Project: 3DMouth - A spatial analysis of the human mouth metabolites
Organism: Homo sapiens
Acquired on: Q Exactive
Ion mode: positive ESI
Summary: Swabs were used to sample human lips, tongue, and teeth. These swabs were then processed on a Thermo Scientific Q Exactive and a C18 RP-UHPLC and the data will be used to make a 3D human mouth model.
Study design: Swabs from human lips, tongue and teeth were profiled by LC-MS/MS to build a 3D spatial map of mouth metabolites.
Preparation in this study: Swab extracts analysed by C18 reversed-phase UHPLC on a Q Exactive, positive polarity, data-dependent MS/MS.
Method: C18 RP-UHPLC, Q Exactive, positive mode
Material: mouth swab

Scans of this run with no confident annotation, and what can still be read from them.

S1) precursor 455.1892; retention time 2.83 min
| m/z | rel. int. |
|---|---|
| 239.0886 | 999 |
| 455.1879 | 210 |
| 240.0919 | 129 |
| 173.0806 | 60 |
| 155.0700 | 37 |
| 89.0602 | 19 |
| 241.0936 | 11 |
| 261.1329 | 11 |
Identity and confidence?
Best ion formula, uncertain: C20H32NaO10+. Another ion of the same compound would help confirm this.

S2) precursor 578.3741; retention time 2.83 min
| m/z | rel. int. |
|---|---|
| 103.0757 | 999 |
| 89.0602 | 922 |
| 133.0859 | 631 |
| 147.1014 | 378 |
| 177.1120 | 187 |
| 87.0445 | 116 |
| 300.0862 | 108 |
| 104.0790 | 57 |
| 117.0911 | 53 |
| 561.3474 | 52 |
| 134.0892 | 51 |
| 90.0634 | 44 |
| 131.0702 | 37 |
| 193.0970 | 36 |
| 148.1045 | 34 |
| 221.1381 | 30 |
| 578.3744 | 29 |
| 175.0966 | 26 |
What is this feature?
[M+NH4]+ of C25H52O13, probably COCCOCCOCCOCCOCCOCCOCCOCCOCCOCCOCCOCCO.
Fragment ions: m/z 87.0445 C4H7O2+; m/z 89.0602 C4H9O2+; m/z 103.0757 C5H11O2+ from *CCOCCOC; m/z 117.0911 C6H13O2+; m/z 147.1014 C7H15O3+ from *CCOCCOCCOC; m/z 177.1120 C8H17O4+; m/z 561.3474 C25H53O13+; m/z 578.3744 C25H56NO13+ precursor
Chance of each structure for C25H52O13 [M+NH4]+: COCCOCCOCCOCCOCCOCCOCCOCCOCCOCCOCCOCCO 0.70; none of these 0.30

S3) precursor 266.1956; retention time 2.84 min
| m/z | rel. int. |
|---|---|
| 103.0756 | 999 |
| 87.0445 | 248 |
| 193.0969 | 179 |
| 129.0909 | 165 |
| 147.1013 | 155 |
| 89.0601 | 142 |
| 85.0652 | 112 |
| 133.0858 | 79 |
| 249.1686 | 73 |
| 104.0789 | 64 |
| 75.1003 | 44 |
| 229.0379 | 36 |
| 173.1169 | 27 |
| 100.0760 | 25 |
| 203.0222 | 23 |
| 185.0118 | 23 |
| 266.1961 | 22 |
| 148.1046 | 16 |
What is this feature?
Best ion formula, uncertain: C12H28NO5+.
Fragment ions: m/z 85.0652 C5H9O+; m/z 87.0445 C4H7O2+; m/z 89.0601 C4H9O2+; m/z 103.0756 C5H11O2+; m/z 129.0909 C7H13O2+; m/z 147.1013 C7H15O3+; m/z 249.1686 C12H25O5+; m/z 266.1961 C12H28NO5+ precursor
Chance of each structure for C12H24O5 [M+NH4]+: 3-[2-[2-[2-(2-methoxyethoxy)ethoxy]ethoxy]ethoxy]prop-1-ene, C=CCOCCOCCOCCOCCOC 0.28; none of these 0.72

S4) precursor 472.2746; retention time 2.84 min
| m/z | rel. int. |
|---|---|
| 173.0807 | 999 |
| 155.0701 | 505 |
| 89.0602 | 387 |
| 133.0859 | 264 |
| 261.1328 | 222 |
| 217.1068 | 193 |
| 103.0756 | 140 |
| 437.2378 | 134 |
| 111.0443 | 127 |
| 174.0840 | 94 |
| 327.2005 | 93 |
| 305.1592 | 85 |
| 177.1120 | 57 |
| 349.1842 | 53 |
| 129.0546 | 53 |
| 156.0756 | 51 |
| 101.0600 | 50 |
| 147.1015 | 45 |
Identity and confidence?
Tentatively O=C(O)CCCCC(=O)OCCOCCOCCOCCOCCOCCOCCO or a related isomer (C20H38O11, [M+NH4]+).
Fragment ions: m/z 89.0602 C4H9O2+; m/z 101.0600 C5H9O2+; m/z 103.0756 C5H11O2+; m/z 111.0443 C6H7O2+; m/z 129.0546 C6H9O3+; m/z 147.1015 C7H15O3+; m/z 177.1120 C8H17O4+; m/z 217.1068 C10H17O5+; m/z 327.2005 C14H31O8+; m/z 437.2378 C20H37O10+
Chance of each structure for C20H38O11 [M+NH4]+: O=C(O)CCCCC(=O)OCCOCCOCCOCCOCCOCCOCCO 0.42; none of these 0.58

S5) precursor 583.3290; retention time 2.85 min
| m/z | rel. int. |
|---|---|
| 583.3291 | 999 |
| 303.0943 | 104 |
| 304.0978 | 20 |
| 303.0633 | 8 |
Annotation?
Tentatively COCCOCCOCCOCCOCCOCCOCCOCCOCCOCCOCCOCCO (C25H52O13, [M+Na]+). Another ion of the same compound would help confirm this.
Fragment ions: m/z 303.0943 C9H19O11+; m/z 583.3291 C25H52NaO13+ precursor

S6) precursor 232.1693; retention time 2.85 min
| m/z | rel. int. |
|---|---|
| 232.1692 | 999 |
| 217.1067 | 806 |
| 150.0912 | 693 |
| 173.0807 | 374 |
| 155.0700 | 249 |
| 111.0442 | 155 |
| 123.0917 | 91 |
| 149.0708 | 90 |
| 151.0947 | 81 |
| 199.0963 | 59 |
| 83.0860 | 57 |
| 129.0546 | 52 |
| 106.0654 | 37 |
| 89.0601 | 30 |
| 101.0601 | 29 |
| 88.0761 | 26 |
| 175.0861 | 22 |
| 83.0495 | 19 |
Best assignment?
Ion C15H22NO+, likely [M+H]+ of C15H21NO; structure open.

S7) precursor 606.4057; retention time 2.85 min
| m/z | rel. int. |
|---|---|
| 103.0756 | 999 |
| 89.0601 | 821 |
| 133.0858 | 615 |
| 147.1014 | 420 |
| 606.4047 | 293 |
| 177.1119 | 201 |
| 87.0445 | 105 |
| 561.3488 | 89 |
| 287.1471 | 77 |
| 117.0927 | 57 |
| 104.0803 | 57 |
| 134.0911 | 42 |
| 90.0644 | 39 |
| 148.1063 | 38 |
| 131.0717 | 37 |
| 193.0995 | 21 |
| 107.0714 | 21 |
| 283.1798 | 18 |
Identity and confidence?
Ion C27H60NO13+, likely [M+NH4]+ of C27H56O13; structure open.
Fragment ions: m/z 87.0445 C4H7O2+; m/z 89.0601 C4H9O2+; m/z 103.0756 C5H11O2+; m/z 117.0927 C6H13O2+; m/z 147.1014 C7H15O3+; m/z 177.1119 C8H17O4+; m/z 561.3488 C25H53O13+; m/z 606.4047 C27H60NO13+ precursor
Chance of each structure for C27H56O13 [M+NH4]+: CCOCCOCCOCCOCCOCCOCCOCCOCCOCCOCCOCCOCCOC 0.40; CCCOCCOCCOCCOCCOCCOCCOCCOCCOCCOCCOCCOCCO 0.06; none of these 0.54

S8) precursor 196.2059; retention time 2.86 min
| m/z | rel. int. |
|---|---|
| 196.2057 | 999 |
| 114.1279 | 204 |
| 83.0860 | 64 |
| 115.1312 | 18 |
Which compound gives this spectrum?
[M+H]+ of C13H25N, probably N,N-Dicyclohexylmethylamine, CN(C1CCCCC1)C1CCCCC1.
Fragment ions: m/z 83.0860 C6H11+ from *C1CCCCC1; m/z 114.1279 C7H16N+ from *N(C)C1CCCCC1; m/z 196.2057 C13H26N+ precursor
Chance of each structure for C13H25N [M+H]+: N,N-Dicyclohexylmethylamine, CN(C1CCCCC1)C1CCCCC1 0.88; N-hept-6-enylcyclohexanamine, C=CCCCCCNC1CCCCC1 0.05; none of these 0.07

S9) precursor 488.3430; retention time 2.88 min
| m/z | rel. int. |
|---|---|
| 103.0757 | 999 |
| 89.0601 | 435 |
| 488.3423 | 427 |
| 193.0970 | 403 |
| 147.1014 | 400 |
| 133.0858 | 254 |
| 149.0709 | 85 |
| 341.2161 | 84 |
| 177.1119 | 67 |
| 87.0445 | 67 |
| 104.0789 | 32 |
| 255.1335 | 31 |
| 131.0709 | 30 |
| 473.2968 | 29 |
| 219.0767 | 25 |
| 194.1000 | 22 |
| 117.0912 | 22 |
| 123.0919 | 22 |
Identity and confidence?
Best ion formula, uncertain: C22H50NO10+. This scan alone may not settle the call.
Fragment ions: m/z 87.0445 C4H7O2+; m/z 89.0601 C4H9O2+; m/z 103.0757 C5H11O2+; m/z 147.1014 C7H15O3+; m/z 177.1119 C8H17O4+; m/z 341.2161 C15H33O8+; m/z 488.3423 C22H50NO10+ precursor

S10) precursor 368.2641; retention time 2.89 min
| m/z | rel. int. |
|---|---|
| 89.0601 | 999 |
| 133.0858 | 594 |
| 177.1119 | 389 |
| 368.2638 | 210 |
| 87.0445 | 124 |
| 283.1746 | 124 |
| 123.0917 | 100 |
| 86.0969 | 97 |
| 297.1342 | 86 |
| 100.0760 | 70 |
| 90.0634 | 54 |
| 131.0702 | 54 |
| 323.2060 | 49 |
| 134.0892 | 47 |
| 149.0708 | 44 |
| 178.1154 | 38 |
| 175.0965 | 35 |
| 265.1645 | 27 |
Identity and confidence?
Best ion formula, uncertain: C17H38NO7+. Another ion of the same compound would help confirm this.
Fragment ions: m/z 86.0969 C5H12N+; m/z 87.0445 C4H7O2+; m/z 89.0601 C4H9O2+; m/z 100.0760 C5H10NO+; m/z 131.0702 C6H11O3+; m/z 177.1119 C8H17O4+; m/z 283.1746 C12H27O7+; m/z 323.2060 C15H31O7+; m/z 368.2638 C17H38NO7+ precursor

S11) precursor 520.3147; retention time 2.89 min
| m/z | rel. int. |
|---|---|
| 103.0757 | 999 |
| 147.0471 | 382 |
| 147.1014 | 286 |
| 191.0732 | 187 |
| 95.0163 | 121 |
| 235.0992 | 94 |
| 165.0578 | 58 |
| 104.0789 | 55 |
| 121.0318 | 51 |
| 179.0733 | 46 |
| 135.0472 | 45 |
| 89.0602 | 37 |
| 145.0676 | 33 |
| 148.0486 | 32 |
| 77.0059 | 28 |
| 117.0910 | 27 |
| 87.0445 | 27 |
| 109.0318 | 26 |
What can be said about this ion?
Best ion formula, uncertain: C22H50NO10S+.
Fragment ions: m/z 95.0163 C2H7O2S+; m/z 103.0757 C5H11O2+; m/z 121.0318 C4H9O2S+; m/z 135.0472 C5H11O2S+; m/z 147.0471 C6H11O2S+; m/z 147.1014 C7H15O3+; m/z 165.0578 C6H13O3S+; m/z 179.0733 C7H15O3S+; m/z 191.0732 C8H15O3S+

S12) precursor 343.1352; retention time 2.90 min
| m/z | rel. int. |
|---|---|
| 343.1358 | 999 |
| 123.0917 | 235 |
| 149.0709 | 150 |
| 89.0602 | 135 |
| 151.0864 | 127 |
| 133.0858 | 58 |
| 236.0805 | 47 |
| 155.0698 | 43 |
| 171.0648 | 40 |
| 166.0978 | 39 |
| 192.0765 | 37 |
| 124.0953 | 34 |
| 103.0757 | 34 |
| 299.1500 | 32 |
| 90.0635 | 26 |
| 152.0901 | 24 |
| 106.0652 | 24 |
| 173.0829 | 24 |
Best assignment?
Low-mass fragments fit 89.0602 C4H9O2+. Often a marker: 89.0602 (polyethylene glycol unit); isomers are possible.

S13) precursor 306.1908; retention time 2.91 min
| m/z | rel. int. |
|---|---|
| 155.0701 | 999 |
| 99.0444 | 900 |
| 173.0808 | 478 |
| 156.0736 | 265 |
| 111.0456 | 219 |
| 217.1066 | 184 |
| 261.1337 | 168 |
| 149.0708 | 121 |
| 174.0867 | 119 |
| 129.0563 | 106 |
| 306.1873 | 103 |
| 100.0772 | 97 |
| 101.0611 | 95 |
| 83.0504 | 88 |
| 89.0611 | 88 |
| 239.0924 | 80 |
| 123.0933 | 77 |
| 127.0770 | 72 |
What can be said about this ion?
Best ion formula, uncertain: C14H28NO6+.
Fragment ions: m/z 83.0504 C5H7O+; m/z 89.0611 C4H9O2+; m/z 99.0444 C5H7O2+; m/z 101.0611 C5H9O2+; m/z 111.0456 C6H7O2+; m/z 127.0770 C7H11O2+; m/z 129.0563 C6H9O3+; m/z 217.1066 C10H17O5+; m/z 261.1337 C12H21O6+

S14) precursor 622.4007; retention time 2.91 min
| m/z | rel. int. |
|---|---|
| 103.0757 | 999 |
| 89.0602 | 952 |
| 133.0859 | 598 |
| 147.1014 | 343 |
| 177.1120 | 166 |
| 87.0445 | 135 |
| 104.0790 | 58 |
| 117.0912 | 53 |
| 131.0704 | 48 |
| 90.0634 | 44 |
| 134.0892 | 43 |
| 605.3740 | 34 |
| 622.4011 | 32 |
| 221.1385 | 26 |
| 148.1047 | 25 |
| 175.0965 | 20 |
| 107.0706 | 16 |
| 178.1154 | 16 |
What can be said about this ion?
Tentatively COCCOCCOCCOCCOCCOCCOCCOCCOCCOCCOCCOCCOCCO (C27H56O14, [M+NH4]+).
Fragment ions: m/z 87.0445 C4H7O2+; m/z 89.0602 C4H9O2+; m/z 103.0757 C5H11O2+; m/z 117.0912 C6H13O2+; m/z 131.0704 C6H11O3+; m/z 147.1014 C7H15O3+; m/z 177.1120 C8H17O4+; m/z 622.4011 C27H60NO14+ precursor
Chance of each structure for C27H56O14 [M+NH4]+: COCCOCCOCCOCCOCCOCCOCCOCCOCCOCCOCCOCCOCCO 0.65; none of these 0.35

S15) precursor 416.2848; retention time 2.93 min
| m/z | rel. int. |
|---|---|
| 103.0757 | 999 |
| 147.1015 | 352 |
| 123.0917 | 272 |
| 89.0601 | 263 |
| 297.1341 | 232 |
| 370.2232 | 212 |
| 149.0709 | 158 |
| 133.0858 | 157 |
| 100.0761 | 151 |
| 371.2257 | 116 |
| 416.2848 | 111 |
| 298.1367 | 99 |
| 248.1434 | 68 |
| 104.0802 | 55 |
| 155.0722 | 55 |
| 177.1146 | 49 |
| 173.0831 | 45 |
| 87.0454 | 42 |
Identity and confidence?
Tentatively COCCOCCOCCOCCOCCOCCOCCOCCOC or a related isomer (C18H38O9, [M+NH4]+).
Fragment ions: m/z 87.0454 C4H7O2+; m/z 89.0601 C4H9O2+; m/z 103.0757 C5H11O2+; m/z 147.1015 C7H15O3+; m/z 371.2257 C16H35O9+; m/z 416.2848 C18H42NO9+ precursor
Chance of each structure for C18H38O9 [M+NH4]+: COCCOCCOCCOCCOCCOCCOCCOCCOC 0.36; none of these 0.64

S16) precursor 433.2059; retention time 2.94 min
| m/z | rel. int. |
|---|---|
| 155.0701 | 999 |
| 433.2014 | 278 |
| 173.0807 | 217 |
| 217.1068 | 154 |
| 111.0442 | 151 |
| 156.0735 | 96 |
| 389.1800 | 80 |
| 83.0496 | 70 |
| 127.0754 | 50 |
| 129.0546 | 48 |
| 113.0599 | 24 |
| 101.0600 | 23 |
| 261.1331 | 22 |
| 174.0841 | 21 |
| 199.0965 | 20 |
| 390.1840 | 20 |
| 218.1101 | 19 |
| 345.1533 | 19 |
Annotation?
Tentatively 1,4,7,14,17,20-hexaoxacyclohexacosane-8,13,21,26-tetrone, O=C1CCCCC(=O)OCCOCCOC(=O)CCCCC(=O)OCCOCCO1 (C20H32O10, [M+H]+). Likely class: Carboxylic acids and derivatives.
Fragment ions: m/z 83.0496 C5H7O+; m/z 111.0442 C6H7O2+; m/z 127.0754 C7H11O2+; m/z 129.0546 C6H9O3+; m/z 217.1068 C10H17O5+; m/z 389.1800 C18H29O9+
Chance of each structure for C20H32O10 [M+H]+: 1,4,7,14,17,20-hexaoxacyclohexacosane-8,13,21,26-tetrone, O=C1CCCCC(=O)OCCOCCOC(=O)CCCCC(=O)OCCOCCO1 0.67; none of these 0.33

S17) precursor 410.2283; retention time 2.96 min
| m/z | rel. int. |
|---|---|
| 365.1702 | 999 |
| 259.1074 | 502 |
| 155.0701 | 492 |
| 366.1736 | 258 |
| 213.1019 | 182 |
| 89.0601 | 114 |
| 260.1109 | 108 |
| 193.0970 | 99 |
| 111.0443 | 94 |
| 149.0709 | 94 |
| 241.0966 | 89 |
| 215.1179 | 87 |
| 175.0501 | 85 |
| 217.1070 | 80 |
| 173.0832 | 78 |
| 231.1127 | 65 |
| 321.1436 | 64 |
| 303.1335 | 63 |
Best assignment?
Best ion formula, uncertain: C20H32N3O6+.
Fragment ions: m/z 89.0601 C4H9O2+; m/z 111.0443 C6H7O2+; m/z 149.0709 C8H9N2O+; m/z 175.0501 C9H7N2O2+; m/z 193.0970 C10H13N2O2+; m/z 213.1019 C13H13N2O+; m/z 215.1179 C13H15N2O+; m/z 217.1070 C10H17O5+; m/z 231.1127 C13H15N2O2+; m/z 321.1436 C16H21N2O5+; m/z 365.1702 C18H25N2O6+

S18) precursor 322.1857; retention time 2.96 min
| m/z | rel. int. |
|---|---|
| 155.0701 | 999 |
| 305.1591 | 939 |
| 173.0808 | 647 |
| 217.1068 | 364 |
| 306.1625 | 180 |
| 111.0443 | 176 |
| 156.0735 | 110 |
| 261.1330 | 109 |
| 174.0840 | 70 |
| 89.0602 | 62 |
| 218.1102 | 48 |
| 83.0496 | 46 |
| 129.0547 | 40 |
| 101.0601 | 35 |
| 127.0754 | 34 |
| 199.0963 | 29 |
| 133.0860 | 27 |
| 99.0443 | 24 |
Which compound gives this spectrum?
Tentatively 1,4,7,10,13-pentaoxacyclononadecane-14,19-dione, O=C1CCCCC(=O)OCCOCCOCCOCCO1 (C14H24O7, [M+NH4]+).
Fragment ions: m/z 83.0496 C5H7O+; m/z 89.0602 C4H9O2+; m/z 111.0443 C6H7O2+; m/z 217.1068 C10H17O5+; m/z 261.1330 C12H21O6+; m/z 305.1591 C14H25O7+
Chance of each structure for C14H24O7 [M+NH4]+: 1,4,7,10,13-pentaoxacyclononadecane-14,19-dione, O=C1CCCCC(=O)OCCOCCOCCOCCO1 0.52; none of these 0.48

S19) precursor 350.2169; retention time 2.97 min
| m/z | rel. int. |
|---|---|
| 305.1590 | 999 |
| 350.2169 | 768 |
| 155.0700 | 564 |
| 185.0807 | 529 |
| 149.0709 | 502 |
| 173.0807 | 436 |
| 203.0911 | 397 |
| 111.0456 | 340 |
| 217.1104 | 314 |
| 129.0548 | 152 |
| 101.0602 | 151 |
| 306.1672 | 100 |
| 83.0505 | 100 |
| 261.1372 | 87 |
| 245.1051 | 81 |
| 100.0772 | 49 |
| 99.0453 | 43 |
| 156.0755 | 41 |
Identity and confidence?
Neutral losses: C2H7N to 305.1590. Formula candidates: C16H32NO7+ (86% of fragment height). Assuming C16H32NO7+: assigned ions: 305.1590 C14H25O7+, 203.0911 C9H15O5+, 185.0807 C9H13O4+, 129.0548 C6H9O3+, 111.0456 C6H7O2+, 101.0602 C5H9O2+, 99.0453 C5H7O2+, 83.0505 C5H7O+.

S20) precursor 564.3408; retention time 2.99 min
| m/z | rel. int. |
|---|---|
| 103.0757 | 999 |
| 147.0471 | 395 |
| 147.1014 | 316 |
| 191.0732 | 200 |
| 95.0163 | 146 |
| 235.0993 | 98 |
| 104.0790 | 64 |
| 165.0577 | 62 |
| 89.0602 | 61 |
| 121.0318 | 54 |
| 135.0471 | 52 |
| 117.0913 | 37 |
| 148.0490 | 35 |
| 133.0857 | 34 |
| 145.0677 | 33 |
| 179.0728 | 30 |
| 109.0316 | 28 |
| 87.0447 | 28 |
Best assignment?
Best ion formula, uncertain: C24H54NO11S+.
Fragment ions: m/z 89.0602 C4H9O2+; m/z 95.0163 C2H7O2S+; m/z 103.0757 C5H11O2+; m/z 121.0318 C4H9O2S+; m/z 135.0471 C5H11O2S+; m/z 147.0471 C6H11O2S+; m/z 147.1014 C7H15O3+; m/z 165.0577 C6H13O3S+; m/z 191.0732 C8H15O3S+

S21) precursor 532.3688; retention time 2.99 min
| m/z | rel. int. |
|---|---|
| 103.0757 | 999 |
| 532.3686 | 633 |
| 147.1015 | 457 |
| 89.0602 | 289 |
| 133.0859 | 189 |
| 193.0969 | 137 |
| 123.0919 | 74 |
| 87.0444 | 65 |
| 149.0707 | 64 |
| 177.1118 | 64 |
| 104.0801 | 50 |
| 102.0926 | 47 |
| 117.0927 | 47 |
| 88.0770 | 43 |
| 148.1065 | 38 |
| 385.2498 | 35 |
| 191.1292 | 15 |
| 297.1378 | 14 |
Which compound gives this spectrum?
Best ion formula, uncertain: C24H54NO11+.
Fragment ions: m/z 87.0444 C4H7O2+; m/z 89.0602 C4H9O2+; m/z 103.0757 C5H11O2+; m/z 117.0927 C6H13O2+; m/z 147.1015 C7H15O3+; m/z 177.1118 C8H17O4+; m/z 532.3686 C24H54NO11+ precursor
Chance of each structure for C24H50O11 [M+NH4]+: COCCOCCOCCOCCOCCOCCOCCOCCOCCOCCOC(C)C 0.38; none of these 0.62

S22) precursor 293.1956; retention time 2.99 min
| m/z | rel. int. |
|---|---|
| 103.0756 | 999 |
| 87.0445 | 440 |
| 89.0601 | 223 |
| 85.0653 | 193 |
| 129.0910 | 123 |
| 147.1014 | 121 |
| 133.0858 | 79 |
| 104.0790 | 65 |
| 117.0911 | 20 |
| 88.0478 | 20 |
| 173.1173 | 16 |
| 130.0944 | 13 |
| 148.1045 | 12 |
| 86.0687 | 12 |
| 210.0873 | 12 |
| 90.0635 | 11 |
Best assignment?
Ion C14H29O6+, likely [M+H]+ of C14H28O6; structure open.
Fragment ions: m/z 85.0653 C5H9O+; m/z 87.0445 C4H7O2+; m/z 89.0601 C4H9O2+; m/z 103.0756 C5H11O2+; m/z 129.0910 C7H13O2+; m/z 147.1014 C7H15O3+
Chance of each structure for C14H28O6 [M+H]+: C=CCOCCOCCOCCOCCOCCOC 0.47; 2,12-dimethyl-1,4,7,10,13,16-hexaoxacyclooctadecane, CC1COCCOCCOCC(C)OCCOCCO1 0.03; none of these 0.50

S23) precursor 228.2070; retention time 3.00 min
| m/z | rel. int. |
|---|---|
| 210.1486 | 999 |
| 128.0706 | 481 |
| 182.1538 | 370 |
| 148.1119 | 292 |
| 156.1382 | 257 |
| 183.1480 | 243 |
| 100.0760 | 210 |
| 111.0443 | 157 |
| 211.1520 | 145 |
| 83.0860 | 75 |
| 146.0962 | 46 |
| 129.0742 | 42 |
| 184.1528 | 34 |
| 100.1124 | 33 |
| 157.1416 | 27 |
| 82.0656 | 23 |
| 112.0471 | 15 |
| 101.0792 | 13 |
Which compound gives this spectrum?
Best ion formula, uncertain: C12H26N3O+. This scan alone may not settle the call. Some main peaks are unassigned, so the spectrum may be mixed.

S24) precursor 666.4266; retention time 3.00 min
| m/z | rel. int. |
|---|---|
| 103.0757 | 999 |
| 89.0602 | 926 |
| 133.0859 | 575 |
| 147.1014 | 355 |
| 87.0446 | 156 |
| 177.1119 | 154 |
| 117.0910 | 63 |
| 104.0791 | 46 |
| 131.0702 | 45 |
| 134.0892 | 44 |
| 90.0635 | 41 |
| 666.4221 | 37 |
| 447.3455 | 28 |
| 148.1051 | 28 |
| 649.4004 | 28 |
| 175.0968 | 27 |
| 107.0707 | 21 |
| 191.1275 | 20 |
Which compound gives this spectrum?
[M+NH4]+ of C29H60O15, probably COCCOCCOCCOCCOCCOCCOCCOCCOCCOCCOCCOCCOCCOCCO.
Fragment ions: m/z 87.0446 C4H7O2+; m/z 89.0602 C4H9O2+; m/z 103.0757 C5H11O2+ from *CCOCCOC; m/z 117.0910 C6H13O2+; m/z 131.0702 C6H11O3+; m/z 147.1014 C7H15O3+ from *CCOCCOCCOC; m/z 177.1119 C8H17O4+; m/z 666.4221 C29H64NO15+ precursor
Chance of each structure for C29H60O15 [M+NH4]+: COCCOCCOCCOCCOCCOCCOCCOCCOCCOCCOCCOCCOCCOCCO 0.72; none of these 0.28

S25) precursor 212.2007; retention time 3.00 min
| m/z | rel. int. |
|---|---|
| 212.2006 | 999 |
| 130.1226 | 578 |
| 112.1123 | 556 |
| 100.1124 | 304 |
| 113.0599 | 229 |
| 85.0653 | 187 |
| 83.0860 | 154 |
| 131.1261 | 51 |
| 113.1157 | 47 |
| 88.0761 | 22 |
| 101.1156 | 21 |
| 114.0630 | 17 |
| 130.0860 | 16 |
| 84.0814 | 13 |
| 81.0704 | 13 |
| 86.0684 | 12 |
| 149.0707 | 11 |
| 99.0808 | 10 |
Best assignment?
Ion C13H26NO+, likely [M+H]+ of C13H25NO; structure open.
Fragment ions: m/z 83.0860 C6H11+; m/z 85.0653 C5H9O+; m/z 100.1124 C6H14N+; m/z 112.1123 C7H14N+; m/z 130.1226 C7H16NO+; m/z 212.2006 C13H26NO+ precursor
